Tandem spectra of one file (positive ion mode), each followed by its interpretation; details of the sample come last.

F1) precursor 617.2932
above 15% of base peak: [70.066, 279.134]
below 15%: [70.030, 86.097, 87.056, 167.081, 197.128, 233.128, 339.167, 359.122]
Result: Low-mass fragments fit 87.056 C3H7N2O+, 86.097 C5H12N+, 70.066 C4H8N+. Often a marker: 70.066 (proline immonium); isomers are possible. RT = 5.4 min

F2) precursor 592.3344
above 15% of base peak: [70.066 [C4H8N+], 86.097 [C5H12N+], 136.076 [C8H10NO+], 173.129 [C8H17N2O2+], 229.155 [C11H21N2O3+]]
below 15%: [72.082 [C4H10N+], 120.081 [C8H10N+], 201.123 [C9H17N2O3+], 303.314 [C16H39N4O+], 392.216]
Result: Tentative composition C29H46N5O8+. RT = 5.3 min.
Candidates for C29H45N5O8 [M+H]+, with the chance of each: CC(C)CC(NC(=O)C1CCCN1C(=O)C(Cc1ccc(O)cc1)NC(=O)C(NC(=O)C(N)C(C)O)C(C)C)C(=O)O (in silico) 0.08; Gluten exorphin C, CCC(C)C(NC(=O)C1CCCN1C(=O)C(N)Cc1ccc(O)cc1)C(=O)NC(CO)C(=O)NC(CC(C)C)C(=O)O 0.06; CCC(C)C(N)C(=O)NC(CO)C(=O)NC(Cc1ccc(O)cc1)C(=O)N1CCCC1C(=O)NC(CC(C)C)C(=O)O (in silico) 0.04; none of these 0.82

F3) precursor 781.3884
above 15% of base peak: [70.066 [C4H8N+], 120.081 [C8H10N+], 165.102 [C9H13N2O+], 276.134 [C14H18N3O3+], 279.134 [C14H19N2O4+]]
below 15%: [86.097 [C5H12N+], 242.081 [C14H12NO3+], 259.107, 359.124 [C18H19N2O6+], 389.219]
Result: Tentative composition C38H53N8O10+. RT = 5.3 min

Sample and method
Sample origin: Mastigocladus laminosus SAG 4.840
Acquired on: Q Exactive HF
Preparation in this study: Shaking flask cultures centrifuged; supernatant extracted by SPE, cell pellet extracted with 80% methanol; Q Exactive HF non-targeted LC-MS/MS.
Material: culture supernatant
Extract: solid phase extraction
Setting: shaking flask culture
Dataset: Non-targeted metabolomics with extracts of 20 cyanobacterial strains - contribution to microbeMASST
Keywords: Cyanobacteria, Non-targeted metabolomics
